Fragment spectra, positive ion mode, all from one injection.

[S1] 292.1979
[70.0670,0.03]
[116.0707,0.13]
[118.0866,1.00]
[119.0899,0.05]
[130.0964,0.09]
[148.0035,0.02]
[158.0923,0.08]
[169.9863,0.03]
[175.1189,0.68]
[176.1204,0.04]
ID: Candidate ion formulas, none certain: C11H26N5O4+, score 0.57. If right, neutral C11H25N5O4, [M+H]+. Assuming C11H26N5O4+: peaks explained: 175.1189 C6H15N4O2+, 158.0923 C6H12N3O2+, 118.0866 C5H12NO2+, 116.0707 C5H10NO2+. Observed at 0.2 min.

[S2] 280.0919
[84.0825,0.14]
[86.0981,0.11]
[104.1060,0.21]
[110.0708,0.12]
[132.0766,0.26]
[136.0474,0.17]
[155.0431,0.19]
[162.1130,0.34] = C7H16NO3+
[169.9859,0.12]
[221.0186,1.00] = C5H11NaO6P+ loss of C3H9N
ID: Tentatively Glycero-3-phosphocholine, C[N+](C)(C)CCOP(=O)([O-])OCC(O)CO (C8H20NO6P, [M+Na]+). Likely class: Glycerophospholipids. A better scan would help confirm this. (p = 0.60). Observed at 0.2 min.
Ranked candidates for C8H20NO6P [M+Na]+: Glycero-3-phosphocholine, C[N+](C)(C)CCOP(=O)([O-])OCC(O)CO: 0.60 | beta-glycerylphosphocholine, C[N+](C)(C)CCOP(=O)([O-])OC(CO)CO: 0.11 | something else: 0.29

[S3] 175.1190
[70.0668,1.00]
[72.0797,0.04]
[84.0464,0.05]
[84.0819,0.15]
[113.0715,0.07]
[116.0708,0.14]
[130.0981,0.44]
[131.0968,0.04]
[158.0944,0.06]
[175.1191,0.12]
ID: [M+H]+ of C6H14N4O2, probably Arginine, NC(N)=NCCCC(N)C(=O)O. Some main peaks are unassigned, so the spectrum may be mixed. Observed at 0.3 min.

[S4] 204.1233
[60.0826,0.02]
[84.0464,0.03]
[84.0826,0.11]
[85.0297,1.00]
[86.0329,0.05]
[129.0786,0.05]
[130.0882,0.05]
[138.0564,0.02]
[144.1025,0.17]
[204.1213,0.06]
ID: The ion is C9H18NO4+. A better scan would help confirm this. Observed at 0.3 min.

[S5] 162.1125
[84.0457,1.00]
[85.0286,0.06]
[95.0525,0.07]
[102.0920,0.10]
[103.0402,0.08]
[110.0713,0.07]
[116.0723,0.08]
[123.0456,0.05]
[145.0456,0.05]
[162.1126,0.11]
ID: The ion is C7H16NO3+. A better scan would help confirm this. Observed at 0.3 min.

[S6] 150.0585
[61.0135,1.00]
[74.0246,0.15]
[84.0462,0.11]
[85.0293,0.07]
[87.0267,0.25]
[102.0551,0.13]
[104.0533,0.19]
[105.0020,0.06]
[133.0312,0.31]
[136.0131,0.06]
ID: The ion is C5H12NO2S+. A better scan would help confirm this. Some main peaks are unassigned, so the spectrum may be mixed. Observed at 0.3 min.

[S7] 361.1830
[86.0978,0.18]
[129.1025,0.18]
[130.0871,0.24] = C6H12NO2+
[136.0621,1.00] = C5H6N5+
[147.1120,0.34] = C6H15N2O2+
[158.0914,0.32]
[165.0550,0.26] = C9H9O3+
[175.1187,0.35] = C6H15N4O2+
[182.0818,0.27] = C9H12NO3+
[187.1444,0.47] = C9H19N2O2+
ID: Best ion formula, uncertain: C13H25N6O6+. This spectrum alone may not be enough to confirm it. (p = 0.65). Observed at 0.3 min.

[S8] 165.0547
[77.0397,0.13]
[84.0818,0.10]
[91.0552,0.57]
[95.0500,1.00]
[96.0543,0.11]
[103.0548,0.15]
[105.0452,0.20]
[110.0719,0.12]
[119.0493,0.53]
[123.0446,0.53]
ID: Precursor loses C2H2O to 123.0446, CH2O2 to 119.0493, C2H2O3 to 91.0552. Fragments with one fitting formula: 123.0446 C7H7O2+, 105.0452 C6H5N2+, 103.0548 C8H7+. Observed at 0.3 min.

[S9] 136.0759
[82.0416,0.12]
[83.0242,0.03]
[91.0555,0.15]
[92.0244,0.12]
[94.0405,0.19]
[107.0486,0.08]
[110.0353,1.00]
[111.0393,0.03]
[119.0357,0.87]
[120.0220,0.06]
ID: The ion is C8H10NO+. A better scan would help confirm this. Observed at 0.3 min.

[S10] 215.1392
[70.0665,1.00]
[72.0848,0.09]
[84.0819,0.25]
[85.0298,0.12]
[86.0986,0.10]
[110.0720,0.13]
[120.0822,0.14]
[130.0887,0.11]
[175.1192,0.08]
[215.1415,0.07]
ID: Best ion formula, uncertain: C10H19N2O3+. A better scan would help confirm this. Observed at 0.4 min.

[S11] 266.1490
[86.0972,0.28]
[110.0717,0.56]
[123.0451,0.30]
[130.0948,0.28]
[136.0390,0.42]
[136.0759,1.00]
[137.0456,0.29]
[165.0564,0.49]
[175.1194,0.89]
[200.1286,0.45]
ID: Fragments with one fitting formula: 110.0717 C5H8N3+. Often a marker: 110.0717 (histidine immonium); isomers are possible. Observed at 0.4 min.

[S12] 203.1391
[70.0668,0.12]
[84.0817,0.26] = C5H10N+
[86.0971,1.00] = C5H12N+
[91.0560,0.12]
[103.0556,0.12]
[116.0719,0.14]
[120.0804,0.45]
[130.0648,0.09]
[130.0890,0.08]
[175.1194,0.13]
ID: Ion C9H19N2O3+, likely [M+H]+ of C9H18N2O3; structure open. Likely class: Carboxylic acids and derivatives. A better scan would help confirm this. (p = 0.93). Observed at 0.4 min.
Ranked candidates for C9H18N2O3 [M+H]+: Ala-Ile, CCC(C)C(NC(=O)C(C)N)C(=O)O: 0.12 | Ala-Leu, CC(C)CC(NC(=O)C(C)N)C(=O)O: 0.04 | something else: 0.84

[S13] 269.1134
[110.0717,0.53]
[119.0495,0.18] = C8H7O+
[120.0813,0.17]
[123.0448,0.33] = C7H7O2+
[136.0761,1.00]
[137.0462,0.21]
[147.0434,0.16] = C9H7O2+
[165.0547,0.45] = C9H9O3+
[175.1186,0.17]
[182.0818,0.15] = C9H12NO3+ loss of C3H5NO2
ID: [M+H]+ of C12H16N2O5; a weak lead is Ser-Tyr, NC(CO)C(=O)NC(Cc1ccc(O)cc1)C(=O)O or something close to it. Likely class: Carboxylic acids and derivatives. (p = 0.57). Observed at 0.4 min.
Ranked candidates for C12H16N2O5 [M+H]+: Ser-Tyr, NC(CO)C(=O)NC(Cc1ccc(O)cc1)C(=O)O: 0.57 | Tyrosyl-Serine, NC(Cc1ccc(O)cc1)C(=O)NC(CO)C(=O)O: 0.04 | something else: 0.39

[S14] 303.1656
[84.0456,0.79]
[110.0717,0.96] = C5H8N3+
[118.0870,0.55] = C5H12NO2+
[129.1024,0.96]
[130.0876,0.48]
[140.0818,0.46] = C6H10N3O+
[141.0663,0.73] = C6H9N2O2+
[158.0926,0.48] = C6H12N3O2+
[175.1182,1.00] = C6H15N4O2+
[201.1239,0.46] = C9H17N2O3+
ID: [M+H]+ of C12H22N4O5; a weak lead is Gln-Gly-Val, CC(C)C(NC(=O)CNC(=O)C(N)CCC(N)=O)C(=O)O or something close to it. (p = 0.52). Observed at 0.4 min.
Ranked candidates for C12H22N4O5 [M+H]+: Gln-Gly-Val, CC(C)C(NC(=O)CNC(=O)C(N)CCC(N)=O)C(=O)O: 0.52 | something else: 0.48

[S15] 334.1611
[84.0456,0.30]
[102.0550,0.48] = C4H8NO2+
[118.0864,0.30] = C5H12NO2+
[126.0549,0.93] = C6H8NO2+
[144.0656,0.52] = C6H10NO3+
[159.0759,0.30] = C6H11N2O3+
[171.0757,0.55] = C7H11N2O3+
[183.1124,0.37] = C9H15N2O2+
[189.0871,1.00] = C7H13N2O4+
[201.1237,0.37] = C9H17N2O3+
ID: [M+H]+ of C13H23N3O7; a weak lead is Ser-Glu-Val, CC(C)C(NC(=O)C(CCC(=O)O)NC(=O)C(N)CO)C(=O)O or something close to it. (p = 0.56). Observed at 0.5 min.
Ranked candidates for C13H23N3O7 [M+H]+: Ser-Glu-Val, CC(C)C(NC(=O)C(CCC(=O)O)NC(=O)C(N)CO)C(=O)O: 0.56 | Glu-Ser-Val, CC(C)C(NC(=O)C(CO)NC(=O)C(N)CCC(=O)O)C(=O)O: 0.04 | something else: 0.40

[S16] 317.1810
[72.0828,1.00]
[84.0451,0.99] = C4H6NO+
[86.0975,0.57]
[129.1010,0.50]
[130.0502,0.94] = C5H8NO3+
[130.0865,0.46] = C6H12NO2+
[143.1185,0.45] = C7H15N2O+
[147.1131,0.43] = C6H15N2O2+
[154.0972,0.70] = C7H12N3O+
[155.0820,0.73] = C7H11N2O2+
ID: Best ion formula, uncertain: C13H25N4O5+. (p = 0.89). Observed at 0.5 min.

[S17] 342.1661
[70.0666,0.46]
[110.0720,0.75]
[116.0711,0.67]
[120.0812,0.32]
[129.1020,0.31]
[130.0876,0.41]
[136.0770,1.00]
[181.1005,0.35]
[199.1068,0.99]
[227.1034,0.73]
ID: Best ion formula, uncertain: C15H24N3O6+. Observed at 0.5 min.

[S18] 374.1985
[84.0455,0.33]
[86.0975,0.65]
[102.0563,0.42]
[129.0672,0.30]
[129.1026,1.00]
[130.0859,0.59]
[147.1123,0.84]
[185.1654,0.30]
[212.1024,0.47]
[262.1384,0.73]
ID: Fragments with one fitting formula: 147.1123 C6H15N2O2+. Observed at 0.5 min.

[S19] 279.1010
[84.0456,0.68]
[84.0814,0.12] = C5H10N+
[102.0553,0.16] = C4H8NO2+ from *CCC(N)C(=O)O
[103.0554,0.12]
[104.0534,0.52] = C4H10NS+
[120.0810,0.88]
[130.0496,0.18] = C5H8NO3+ from *C(=O)CCC(N)C(=O)O
[133.0320,1.00] = C5H9O2S+ from *C(CCSC)C(=O)O
[150.0585,0.33] = C5H12NO2S+ from *NC(CCSC)C(=O)O
[168.0656,0.41] = C8H10NO3+
ID: [M+H]+ of C10H18N2O5S, probably gamma-Glutamylmethionine, CSCCC(NC(=O)CCC(N)C(=O)O)C(=O)O. Likely class: Carboxylic acids and derivatives. (p = 0.78). Observed at 0.5 min.
Ranked candidates for C10H18N2O5S [M+H]+: gamma-Glutamylmethionine, CSCCC(NC(=O)CCC(N)C(=O)O)C(=O)O: 0.78 | something else: 0.22

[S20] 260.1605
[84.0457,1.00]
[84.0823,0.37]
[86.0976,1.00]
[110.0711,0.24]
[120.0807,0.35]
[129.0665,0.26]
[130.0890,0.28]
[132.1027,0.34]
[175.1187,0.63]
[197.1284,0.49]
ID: The ion is C11H22N3O4+. A better scan would help confirm this. Observed at 0.6 min.

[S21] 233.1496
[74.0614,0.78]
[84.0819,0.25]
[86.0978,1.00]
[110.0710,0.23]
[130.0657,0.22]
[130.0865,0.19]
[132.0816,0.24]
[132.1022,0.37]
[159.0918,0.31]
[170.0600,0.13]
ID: The ion is C10H21N2O4+. A better scan would help confirm this. Observed at 0.6 min.

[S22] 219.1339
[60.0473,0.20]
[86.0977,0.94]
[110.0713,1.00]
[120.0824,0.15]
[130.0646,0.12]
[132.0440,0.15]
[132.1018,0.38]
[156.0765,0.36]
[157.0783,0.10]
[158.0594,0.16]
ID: The ion is C9H19N2O4+. A better scan would help confirm this. Observed at 0.6 min.

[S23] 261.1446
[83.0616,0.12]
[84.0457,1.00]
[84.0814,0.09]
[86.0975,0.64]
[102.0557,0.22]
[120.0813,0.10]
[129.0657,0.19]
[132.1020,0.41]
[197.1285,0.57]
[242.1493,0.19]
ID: Best ion formula, uncertain: C11H21N2O5+. A better scan would help confirm this. Observed at 0.6 min.

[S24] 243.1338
[83.0621,0.31]
[84.0457,1.00]
[84.0821,0.71]
[86.0970,0.67] = C5H12N+
[110.0710,0.38]
[113.1076,0.26] = C6H13N2+
[129.1034,0.32]
[130.0871,0.56] = C6H12NO2+
[141.1025,0.44] = C7H13N2O+
[147.1127,0.23] = C6H15N2O2+ loss of C5H4O2
ID: The ion is C11H19N2O4+. (p = 0.99). Observed at 0.6 min.

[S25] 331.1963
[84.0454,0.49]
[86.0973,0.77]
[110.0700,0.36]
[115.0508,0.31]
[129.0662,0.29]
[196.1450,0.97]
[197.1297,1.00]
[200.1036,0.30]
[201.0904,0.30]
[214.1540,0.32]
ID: Fragments with one fitting formula: 129.0662 C5H9N2O2+, 115.0508 C4H7N2O2+. Observed at 0.6 min.

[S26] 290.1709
[86.0970,0.69] = C5H12N+
[110.0717,0.17] = C5H8N3+
[120.0800,0.29]
[128.1082,0.13]
[130.0674,0.25]
[132.0806,0.41] = C9H10N+
[143.1176,0.13] = C7H15N2O+
[159.0921,0.86] = C10H11N2+
[173.1288,1.00] = C8H17N2O2+
[175.1205,0.12]
ID: Best ion formula, uncertain: C12H24N3O5+. (p = 0.69). Observed at 0.6 min.

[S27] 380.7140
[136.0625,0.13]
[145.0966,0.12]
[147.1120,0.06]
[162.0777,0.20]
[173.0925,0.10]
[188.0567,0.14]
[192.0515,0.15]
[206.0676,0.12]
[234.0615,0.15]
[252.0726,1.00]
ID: Fragments with one fitting formula: 173.0925 C7H13N2O3+, 162.0777 C7H8N5+. Observed at 0.7 min.

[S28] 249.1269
[84.0812,0.24] = C5H10N+
[86.0979,0.92]
[88.0401,0.27] = C3H6NO2+
[110.0250,0.33]
[110.0719,0.57]
[113.1086,0.52]
[132.1042,0.35]
[141.1021,1.00] = C7H13N2O+
[166.0857,0.24] = C9H12NO2+ loss of CH9NOS
[175.1157,0.25] = C9H19OS+ loss of CH2N2O2
ID: Best ion formula, uncertain: C10H21N2O3S+. Likely class: Carboxylic acids and derivatives. (p = 0.60). Observed at 0.7 min.

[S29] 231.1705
[69.0713,0.11]
[70.0681,0.12]
[72.0818,0.06] = C4H10N+
[84.0819,0.12]
[85.0298,0.40]
[86.0975,1.00] = C5H12N+
[110.0716,0.12]
[144.1019,0.07] = C7H14NO2+ loss of C4H9NO
[159.0927,0.09]
[170.0606,0.07]
ID: Ion C11H23N2O3+, likely [M+H]+ of C11H22N2O3; structure open. Likely class: Carboxylic acids and derivatives. A better scan would help confirm this. (p = 0.92). Observed at 0.8 min.

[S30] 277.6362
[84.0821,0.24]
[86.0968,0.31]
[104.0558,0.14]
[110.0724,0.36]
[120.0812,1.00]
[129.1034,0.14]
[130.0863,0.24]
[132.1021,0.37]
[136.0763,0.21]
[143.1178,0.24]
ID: No confident match or formula. Observed at 0.8 min.

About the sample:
Organism or sample type: Mus musculus
Mass spectrometer: impact
Method: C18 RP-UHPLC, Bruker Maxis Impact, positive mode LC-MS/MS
